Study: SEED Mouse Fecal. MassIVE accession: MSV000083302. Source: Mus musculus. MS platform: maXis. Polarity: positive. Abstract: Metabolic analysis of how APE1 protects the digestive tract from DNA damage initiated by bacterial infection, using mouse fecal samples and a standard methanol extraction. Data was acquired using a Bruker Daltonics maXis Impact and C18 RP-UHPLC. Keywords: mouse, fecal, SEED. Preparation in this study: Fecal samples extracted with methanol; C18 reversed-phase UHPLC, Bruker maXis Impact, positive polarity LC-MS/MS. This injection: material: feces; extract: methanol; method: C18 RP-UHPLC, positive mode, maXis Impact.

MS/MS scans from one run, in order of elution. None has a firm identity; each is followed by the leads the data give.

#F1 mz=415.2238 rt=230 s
72.082 205 C4H10N+; 107.049 458 C7H7O+; 120.083 472; 123.043 171 C7H7O2+; 137.059 789 C8H9O2+; 167.070 430 C9H11O3+; 173.130 230 C8H17N2O2+; 179.070 248 C10H11O3+
180.104 187 C10H14NO2+; 181.047 201; 220.135 999 C13H18NO2+; 237.161 520 C13H21N2O2+; 238.164 231; 239.120 207 C15H15N2O+; 250.143 837 C14H20NO3+; 251.148 209
255.120 170 C13H19O5+; 267.171 494 C14H23N2O3+; 272.141 190; 412.253 242; 413.171 168; 413.254 585
Assignment: Likely formula C23H30N2O5 ([M+H]+, ion C23H31N2O5+). Class: Phenols. This scan alone may not settle the call.
Possible structures for C23H30N2O5 [M+H]+ (probability): 15% COc1cc(CCC(=O)NCCCCNC(=O)CCc2ccc(O)cc2)ccc1O (in silico); 85% none of these

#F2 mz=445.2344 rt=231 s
72.082 62 C4H10N+; 137.060 621 C8H9O2+; 138.064 59; 179.071 160 C10H11O3+; 249.160 22; 250.145 999 C14H20NO3+; 251.148 172; 267.171 615 C14H23N2O3+
268.174 111; 445.234 61 C24H33N2O6+ (precursor)
Assignment: [M+H]+ of C24H32N2O6; best candidate, uncertain: JBIR-94, COc1cc(CCC(=O)NCCCCNC(=O)CCc2ccc(O)c(OC)c2)ccc1O. Class: Phenols.
Possible structures for C24H32N2O6 [M+H]+ (probability): 69% JBIR-94, COc1cc(CCC(=O)NCCCCNC(=O)CCc2ccc(O)c(OC)c2)ccc1O; 31% none of these

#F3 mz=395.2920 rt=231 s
120.081 216 C8H10N+; 121.101 204 C9H13+; 145.103 176 C11H13+; 147.081 292 C10H11O+; 151.075 178 C9H11O2+; 161.097 146 C11H13O+; 169.102 188 C13H13+; 173.098 152 C12H13O+
175.076 264 C11H11O2+; 201.092 160 C13H13O2+; 206.120 152 C12H16NO2+; 215.109 176 C14H15O2+; 225.163 208; 243.177 261; 253.159 329; 271.171 475
342.244 599 C22H32NO2+ (2 H2O + NH3 lost); 359.271 718 C22H35N2O2+ (2 H2O lost); 360.258 192; 377.281 999 C22H37N2O3+ (H2O lost); 378.281 193; 395.291 235 C22H39N2O4+ (precursor)
Assignment: Likely formula C22H38N2O4 ([M+H]+, ion C22H39N2O4+).

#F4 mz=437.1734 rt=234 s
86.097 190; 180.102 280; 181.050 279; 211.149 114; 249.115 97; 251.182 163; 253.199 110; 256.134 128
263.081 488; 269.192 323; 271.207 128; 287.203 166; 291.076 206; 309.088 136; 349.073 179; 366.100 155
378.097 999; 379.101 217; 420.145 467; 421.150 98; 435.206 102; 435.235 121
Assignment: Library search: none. Formula candidates: C21H29N2O6S+, score 0.27. Losses from the precursor: NH3 to 420.145, C3H9N to 378.097. By mass alone: 86.097 C5H12N+. Possible markers: 86.097 (leucine or isoleucine immonium).

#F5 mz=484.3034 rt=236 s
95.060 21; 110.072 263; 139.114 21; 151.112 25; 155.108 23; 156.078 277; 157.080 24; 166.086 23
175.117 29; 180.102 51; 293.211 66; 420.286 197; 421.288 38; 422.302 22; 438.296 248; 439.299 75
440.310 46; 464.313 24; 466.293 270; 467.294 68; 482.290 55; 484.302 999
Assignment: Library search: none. Formula: undetermined. Losses from the precursor: H2O to 466.293, CH2O2 to 438.296, CH2O2 + H2O to 420.286. By mass alone: 139.114 C9H15O+.

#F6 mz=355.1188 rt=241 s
105.071 276 C8H9+; 123.082 185 C8H11O+; 129.070 225 C10H9+; 137.060 999 C8H9O2+; 143.086 229 C11H11+; 145.103 316 C11H13+; 147.117 292; 155.086 231 C12H11+
159.117 430 C12H15+; 170.108 226; 171.118 265 C13H15+; 177.056 212 C10H9O3+; 183.120 197; 185.132 242; 197.135 336; 211.146 371
225.164 205; 252.190 200; 253.195 197; 308.070 311; 313.107 220 C18H17O5+ (C2H2O lost); 353.248 654
Assignment: Ion formula probably C20H19O6+. This ion alone may not settle the call.

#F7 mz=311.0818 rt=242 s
91.056 24; 92.050 232 C6H6N+ (piece *c1ccc(N)cc1); 93.055 28; 93.071 32; 105.071 26; 107.087 32; 108.045 420 C6H6NO+; 109.047 31
119.086 40; 127.051 72 C5H7N2O2+; 141.054 59 C7H9O3+; 154.062 142 C6H8N3O2+ (piece *Nc1cc(OC)nc(OC)n1); 155.069 83; 156.012 369 C6H6NO2S+ (piece *S(=O)(=O)c1ccc(N)cc1); 156.077 999 C6H10N3O2+ (piece *Nc1cc(OC)nc(OC)n1); 157.015 26
157.081 61; 173.060 88; 218.023 89 C6H8N3O4S+ (piece *S(=O)(=O)Nc1cc(OC)nc(OC)n1); 230.080 47; 245.103 145 C12H13N4O2+ (H2O2S lost); 311.081 159 C12H15N4O4S+ (precursor)
Assignment: Likely Sulfadimethoxine, COc1cc(NS(=O)(=O)c2ccc(N)cc2)nc(OC)n1 (C12H14N4O4S, [M+H]+). Class: Benzene and substituted derivatives.
Possible structures for C12H14N4O4S [M+H]+ (probability): 78% Sulfadimethoxine, COc1cc(NS(=O)(=O)c2ccc(N)cc2)nc(OC)n1; 9% sulphamoprine, COc1cc(OC)nc(NS(=O)(=O)c2ccc(N)cc2)n1; 5% Sulfadoxine, COc1ncnc(NS(=O)(=O)c2ccc(N)cc2)c1OC; 8% none of these

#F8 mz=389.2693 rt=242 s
95.086 402 C7H11+; 119.086 359 C9H11+; 121.102 368 C9H13+; 133.101 399 C10H13+; 145.103 490 C11H13+; 147.118 461 C11H15+; 159.117 601 C12H15+; 161.134 377 C12H17+
171.118 303 C13H15+; 183.116 327 C14H15+; 211.149 540 C16H19+; 252.188 326; 253.195 395 C19H25+; 270.199 737; 271.095 344; 271.202 305
311.093 999; 312.093 418; 313.110 670; 335.238 309 C24H31O+ (3 H2O lost); 353.248 738 C24H33O2+ (2 H2O lost); 387.180 319
Assignment: Composition C24H37O4+; not identified further.
